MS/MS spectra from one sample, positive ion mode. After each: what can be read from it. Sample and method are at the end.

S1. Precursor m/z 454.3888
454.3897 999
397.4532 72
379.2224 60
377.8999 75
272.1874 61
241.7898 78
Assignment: Composition C27H52NO4+; not identified further. A better scan would help confirm this. RT 730 s.

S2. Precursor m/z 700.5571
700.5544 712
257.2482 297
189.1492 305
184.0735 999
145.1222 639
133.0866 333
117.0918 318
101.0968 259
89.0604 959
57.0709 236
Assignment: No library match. No formula scored well. By mass alone: 133.0866 C6H13O3+, 117.0918 C6H13O2+, 101.0968 C6H13O+, 89.0604 C4H9O2+. Possible markers: 133.0866 (polyethylene glycol unit), 89.0604 (polyethylene glycol unit). RT 730 s.

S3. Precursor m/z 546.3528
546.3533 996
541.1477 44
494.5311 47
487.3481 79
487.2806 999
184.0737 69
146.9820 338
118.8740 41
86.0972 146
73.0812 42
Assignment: Likely the lipid LPC 18:0 (C26H54NO7P, [M+Na]+). Estimated probability 0.70. RT 733 s.
Peak assignments: 546.3533 precursor; 487.2806 C23H45NaO7P+ (C3H9N lost); 146.9820 C2H5NaO4P+; 86.0972 C5H12N+

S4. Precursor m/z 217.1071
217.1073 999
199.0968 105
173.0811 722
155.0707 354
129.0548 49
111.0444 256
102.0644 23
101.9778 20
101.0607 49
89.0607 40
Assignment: Composition C10H17O5+; not identified further. A better scan would help confirm this. Estimated probability 0.97. RT 734 s.
Peak assignments: 217.1073 precursor; 199.0968 C10H15O4+ (H2O lost); 173.0811 C8H13O4+ (C2H4O lost); 155.0707 C8H11O3+ (C2H6O2 lost); 129.0548 C6H9O3+ (C4H8O2 lost); 111.0444 C6H7O2+ (C4H10O3 lost); 101.0607 C5H9O2+ (C5H8O3 lost); 89.0607 C4H9O2+ (C6H8O3 lost)

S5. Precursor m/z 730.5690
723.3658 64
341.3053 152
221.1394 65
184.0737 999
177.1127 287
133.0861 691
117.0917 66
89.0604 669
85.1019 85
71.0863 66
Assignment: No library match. No formula scored well. By mass alone: 133.0861 C6H13O3+, 117.0917 C6H13O2+, 89.0604 C4H9O2+, 85.1019 C6H13+. Possible markers: 133.0861 (polyethylene glycol unit), 89.0604 (polyethylene glycol unit). RT 737 s.

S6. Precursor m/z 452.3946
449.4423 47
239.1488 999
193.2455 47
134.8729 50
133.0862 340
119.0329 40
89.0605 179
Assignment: Tentatively CCCCCCCCCCCCCCOCCOCCOCCOCCOCCO or a related isomer (C24H50O6, [M+NH4]+). Estimated probability 0.52. RT 738 s.
Peak assignments: 239.1488 C10H23O6+
Chance of each structure for C24H50O6 [M+NH4]+: CCCCCCCCCCCCCCOCCOCCOCCOCCOCCO 0.42; other 0.58

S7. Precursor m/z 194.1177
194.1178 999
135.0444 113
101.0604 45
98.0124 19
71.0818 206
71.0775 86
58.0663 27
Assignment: Tentative composition C11H16NO2+. RT 738 s.

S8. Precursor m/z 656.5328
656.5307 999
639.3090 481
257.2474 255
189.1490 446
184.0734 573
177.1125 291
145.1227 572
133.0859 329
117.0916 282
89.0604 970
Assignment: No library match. No formula scored well. By mass alone: 145.1227 C8H17O2+, 133.0859 C6H13O3+, 117.0916 C6H13O2+, 89.0604 C4H9O2+. Possible markers: 133.0859 (polyethylene glycol unit), 89.0604 (polyethylene glycol unit). RT 739 s.

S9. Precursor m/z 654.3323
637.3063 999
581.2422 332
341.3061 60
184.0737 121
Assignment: Likely formula C33H50O8P2 ([M+NH4]+, ion C33H54NO8P2+). A better scan would help confirm this. Estimated probability 0.75. RT 740 s.
Peak assignments: 637.3063 C33H51O8P2+ (NH3 lost); 581.2422 C29H43O8P2+ (C4H11N lost); 341.3061 C21H41O3+
Chance of each structure for C33H50O8P2 [M+NH4]+: CC(C)(C)c1ccc(OP2(=O)OCC3(CO2)COP(=O)(Oc2ccc(C(C)(C)C)cc2C(C)(C)C)OC3)c(C(C)(C)C)c1 0.32; CC(C)(C)c1cccc(C(C)(C)C)c1OP1(=O)OCC2(CO1)COP(=O)(Oc1c(C(C)(C)C)cccc1C(C)(C)C)OC2 (in silico) 0.04; other 0.64

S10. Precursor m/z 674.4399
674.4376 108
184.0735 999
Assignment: Likely the lipid PS 29:1 (C35H66NO10P, [M+H-H2O]+). Estimated probability 0.76. RT 743 s.

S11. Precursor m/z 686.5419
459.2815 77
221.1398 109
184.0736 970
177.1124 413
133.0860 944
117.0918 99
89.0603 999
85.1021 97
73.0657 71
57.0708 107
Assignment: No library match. No formula scored well. By mass alone: 133.0860 C6H13O3+, 117.0918 C6H13O2+, 89.0603 C4H9O2+. Possible markers: 133.0860 (polyethylene glycol unit), 89.0603 (polyethylene glycol unit). RT 743 s.

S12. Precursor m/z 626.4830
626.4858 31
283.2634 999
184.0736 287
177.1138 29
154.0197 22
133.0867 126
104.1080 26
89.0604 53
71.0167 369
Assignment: Tentatively CCCCCCCCCCCCCCCC(=O)OCCOCCOCCOCCOCCOCCOCCOCCO or a related isomer (C32H64O10, [M+NH4]+). A better scan would help confirm this. Estimated probability 0.69. RT 748 s.
Peak assignments: 626.4858 precursor; 283.2634 C18H35O2+; 133.0867 C6H13O3+; 89.0604 C4H9O2+
Chance of each structure for C32H64O10 [M+NH4]+: CCCCCCCCCCCCCCCC(=O)OCCOCCOCCOCCOCCOCCOCCOCCO 0.69; other 0.31

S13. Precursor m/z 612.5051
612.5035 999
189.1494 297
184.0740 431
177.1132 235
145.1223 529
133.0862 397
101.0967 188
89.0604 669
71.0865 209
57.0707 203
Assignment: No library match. No formula scored well. By mass alone: 145.1223 C8H17O2+, 133.0862 C6H13O3+, 101.0967 C6H13O+, 89.0604 C4H9O2+. Possible markers: 133.0862 (polyethylene glycol unit), 89.0604 (polyethylene glycol unit). RT 749 s.

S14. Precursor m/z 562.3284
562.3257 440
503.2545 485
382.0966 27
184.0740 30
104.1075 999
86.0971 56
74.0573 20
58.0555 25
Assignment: Tentatively the lipid LPC 18:0 (C26H54NO7P, [M+K]+). Estimated probability 0.68. RT 749 s.
Peak assignments: 562.3257 precursor; 503.2545 C23H45KO7P+ (C3H9N lost); 104.1075 C5H14NO+; 86.0971 C5H12N+

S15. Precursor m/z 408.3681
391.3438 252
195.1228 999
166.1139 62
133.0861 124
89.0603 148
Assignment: Tentatively 2-[2-[2-(2-tetradecoxyethoxy)ethoxy]ethoxy]ethanol, CCCCCCCCCCCCCCOCCOCCOCCOCCO or a related isomer (C22H46O5, [M+NH4]+). Likely class: Organooxygen compounds. Estimated probability 0.50. RT 749 s.
Peak assignments: 391.3438 C22H47O5+ (NH3 lost); 195.1228 C8H19O5+
Chance of each structure for C22H46O5 [M+NH4]+: 2-[2-[2-(2-tetradecoxyethoxy)ethoxy]ethoxy]ethanol, CCCCCCCCCCCCCCOCCOCCOCCOCCO 0.50; other 0.50

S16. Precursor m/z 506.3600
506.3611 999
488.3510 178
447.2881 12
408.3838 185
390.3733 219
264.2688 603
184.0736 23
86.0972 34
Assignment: Likely the lipid CerP 26:1;O2 (C26H52NO6P, [M+H]+). Estimated probability 0.79. RT 753 s.
Peak assignments: 506.3611 precursor; 488.3510 C26H51NO5P+ (H2O lost); 408.3838 C26H50NO2+ (H3PO4 lost); 264.2688 C18H34N+; 86.0972 C5H12N+

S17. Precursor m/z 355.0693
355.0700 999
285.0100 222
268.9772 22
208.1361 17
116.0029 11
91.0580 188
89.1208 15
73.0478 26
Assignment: Likely siloxane background ion. Estimated probability 0.95. RT 754 s.

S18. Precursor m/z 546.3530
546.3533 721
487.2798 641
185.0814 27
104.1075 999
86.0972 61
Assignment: Tentatively the lipid LPC 18:0 (C26H54NO7P, [M+Na]+). Estimated probability 0.62. RT 755 s.
Peak assignments: 546.3533 precursor; 487.2798 C23H45NaO7P+ (C3H9N lost); 104.1075 C5H14NO+; 86.0972 C5H12N+

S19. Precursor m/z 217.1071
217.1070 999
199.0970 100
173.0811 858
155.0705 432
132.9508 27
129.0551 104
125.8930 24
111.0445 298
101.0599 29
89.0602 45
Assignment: Composition C10H17O5+; not identified further. A better scan would help confirm this. Estimated probability 0.97. RT 755 s.
Peak assignments: 217.1070 precursor; 199.0970 C10H15O4+ (H2O lost); 173.0811 C8H13O4+ (C2H4O lost); 155.0705 C8H11O3+ (C2H6O2 lost); 129.0551 C6H9O3+ (C4H8O2 lost); 111.0445 C6H7O2+ (C4H10O3 lost); 89.0602 C4H9O2+ (C6H8O3 lost)

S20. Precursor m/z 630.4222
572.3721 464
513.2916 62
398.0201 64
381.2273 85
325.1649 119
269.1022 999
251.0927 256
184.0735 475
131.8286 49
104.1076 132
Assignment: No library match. No formula scored well. By mass alone: 104.1076 C5H14NO+. RT 755 s.

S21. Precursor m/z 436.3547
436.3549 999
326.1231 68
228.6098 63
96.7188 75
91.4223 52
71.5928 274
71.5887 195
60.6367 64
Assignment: Tentative composition C23H51NO4P+. A better scan would help confirm this. RT 757 s.

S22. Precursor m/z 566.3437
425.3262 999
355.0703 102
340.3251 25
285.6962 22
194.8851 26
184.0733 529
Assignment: Tentative composition C27H53NO9P+. A better scan would help confirm this. Estimated probability 0.82. RT 757 s.
Peak assignments: 425.3262 C25H45O5+ (C2H8NO4P lost)

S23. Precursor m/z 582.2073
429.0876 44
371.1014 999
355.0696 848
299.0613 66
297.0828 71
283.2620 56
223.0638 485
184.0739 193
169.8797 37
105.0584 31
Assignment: Likely siloxane background ion. Estimated probability 0.95. RT 761 s.

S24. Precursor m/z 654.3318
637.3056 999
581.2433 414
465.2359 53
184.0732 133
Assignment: Likely formula C33H50O8P2 ([M+NH4]+, ion C33H54NO8P2+). A better scan would help confirm this. Estimated probability 0.73. RT 761 s.
Peak assignments: 637.3056 C33H51O8P2+ (NH3 lost); 581.2433 C29H43O8P2+ (C4H11N lost)
Chance of each structure for C33H50O8P2 [M+NH4]+: CC(C)(C)c1ccc(OP2(=O)OCC3(CO2)COP(=O)(Oc2ccc(C(C)(C)C)cc2C(C)(C)C)OC3)c(C(C)(C)C)c1 0.32; CC(C)(C)c1cccc(C(C)(C)C)c1OP1(=O)OCC2(CO1)COP(=O)(Oc1c(C(C)(C)C)cccc1C(C)(C)C)OC2 (in silico) 0.04; other 0.64

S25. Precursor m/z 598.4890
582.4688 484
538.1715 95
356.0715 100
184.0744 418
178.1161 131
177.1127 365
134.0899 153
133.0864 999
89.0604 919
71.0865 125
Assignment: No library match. No formula scored well. By mass alone: 133.0864 C6H13O3+, 89.0604 C4H9O2+. Possible markers: 133.0864 (polyethylene glycol unit), 89.0604 (polyethylene glycol unit). RT 762 s.

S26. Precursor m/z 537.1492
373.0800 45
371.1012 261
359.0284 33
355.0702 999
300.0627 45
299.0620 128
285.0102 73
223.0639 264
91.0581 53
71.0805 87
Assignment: Likely siloxane background ion. Estimated probability 0.95. RT 762 s.

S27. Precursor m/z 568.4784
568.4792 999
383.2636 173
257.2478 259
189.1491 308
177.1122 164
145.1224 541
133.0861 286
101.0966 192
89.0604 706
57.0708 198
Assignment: Tentatively CCCCCCCCCCCCOCCOCCOCCOCCOCCOCCOCCOCCCC or a related isomer (C30H62O8, [M+NH4]+). Estimated probability 0.57. RT 762 s.
Peak assignments: 568.4792 precursor; 383.2636 C18H39O8+ (C12H27N lost); 257.2478 C16H33O2+; 189.1491 C10H21O3+; 145.1224 C8H17O2+; 101.0966 C6H13O+; 57.0708 C4H9+
Chance of each structure for C30H62O8 [M+NH4]+: CCCCCCCCCCCCOCCOCCOCCOCCOCCOCCOCCOCCCC 0.57; other 0.43

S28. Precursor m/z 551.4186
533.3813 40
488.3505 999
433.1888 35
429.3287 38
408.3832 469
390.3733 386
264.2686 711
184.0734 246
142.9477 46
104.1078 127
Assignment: Tentative composition C28H60N2O6P+. Estimated probability 0.67. RT 770 s.
Peak assignments: 488.3505 C26H51NO5P+ (C2H9NO lost); 408.3832 C26H50NO2+ (C2H10NO4P lost); 390.3733 C26H48NO+ (C2H12NO5P lost); 264.2686 C18H34N+; 104.1078 C5H14NO+
Chance of each structure for C28H56NO6P [M+NH4]+: CCCCCCCCCCCCCC=CC(O)C(COP(=O)(O)OCC)NC(=O)CCCCCCC (in silico) 0.09; other 0.91

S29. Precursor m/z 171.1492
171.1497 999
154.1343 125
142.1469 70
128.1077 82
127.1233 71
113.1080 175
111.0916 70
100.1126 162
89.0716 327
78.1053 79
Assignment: Likely formula C9H18N2O ([M+H]+, ion C9H19N2O+). Estimated probability 0.80. RT 771 s.
Peak assignments: 171.1497 precursor; 128.1077 C7H14NO+ (C2H5N lost); 127.1233 C7H15N2+ (C2H4O lost); 113.1080 C6H13N2+ (C3H6O lost); 111.0916 C6H11N2+ (C3H8O lost); 100.1126 C6H14N+ (C3H5NO lost); 89.0716 C3H9N2O+ (C6H10 lost)

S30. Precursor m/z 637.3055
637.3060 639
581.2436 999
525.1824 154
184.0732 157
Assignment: Tentative composition C33H51O8P2+. This ion alone may not settle the call. Estimated probability 0.68. RT 771 s.
Peak assignments: 637.3060 precursor; 581.2436 C29H43O8P2+ (C4H8 lost); 525.1824 C25H35O8P2+ (C8H16 lost)

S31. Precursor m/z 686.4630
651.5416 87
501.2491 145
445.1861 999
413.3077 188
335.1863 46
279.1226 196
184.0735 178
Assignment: Likely formula C40H60O8 ([M+NH4]+, ion C40H64NO8+). Estimated probability 0.72. RT 773 s.
Peak assignments: 501.2491 C28H37O8+ (C12H27N lost); 445.1861 C24H29O8+; 335.1863 C19H27O5+; 279.1226 C15H19O5+
Chance of each structure for C40H60O8 [M+NH4]+: CC(C)(C)c1cc(CCC(=O)OCC2(COC(=O)CCc3cc(C(C)(C)C)c(O)c(C(C)(C)C)c3)COCOC2)cc(C(C)(C)C)c1O (in silico) 0.17; other 0.83

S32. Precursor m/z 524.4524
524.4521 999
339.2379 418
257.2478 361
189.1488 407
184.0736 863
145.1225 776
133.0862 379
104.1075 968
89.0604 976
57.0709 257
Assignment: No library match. No formula scored well. By mass alone: 145.1225 C8H17O2+, 133.0862 C6H13O3+, 104.1075 C5H14NO+, 89.0604 C4H9O2+. Possible markers: 133.0862 (polyethylene glycol unit), 104.1075 (choline), 89.0604 (polyethylene glycol unit). RT 776 s.

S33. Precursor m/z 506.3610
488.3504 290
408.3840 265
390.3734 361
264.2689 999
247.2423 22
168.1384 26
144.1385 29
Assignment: Likely the lipid CerP 26:1;O2 (C26H52NO6P, [M+H]+). Estimated probability 0.80. RT 778 s.
Peak assignments: 488.3504 C26H51NO5P+ (H2O lost); 408.3840 C26H50NO2+ (H3PO4 lost); 264.2689 C18H34N+

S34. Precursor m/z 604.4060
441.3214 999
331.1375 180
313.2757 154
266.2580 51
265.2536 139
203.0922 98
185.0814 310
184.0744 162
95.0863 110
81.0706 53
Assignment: Tentative composition C31H58NO10+. RT 778 s.
Peak assignments: 441.3214 C25H45O6+ (C6H13NO4 lost); 313.2757 C22H35N+•; 265.2536 C18H33O+; 203.0922 C9H15O5+; 185.0814 C9H13O4+; 95.0863 C7H11+; 81.0706 C6H9+

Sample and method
Source: Mus musculus
Acquired on: Q Exactive
Sample: extract: chloroform lipid extract, 3x diluted; material: whole brain; genotype: wild type
Data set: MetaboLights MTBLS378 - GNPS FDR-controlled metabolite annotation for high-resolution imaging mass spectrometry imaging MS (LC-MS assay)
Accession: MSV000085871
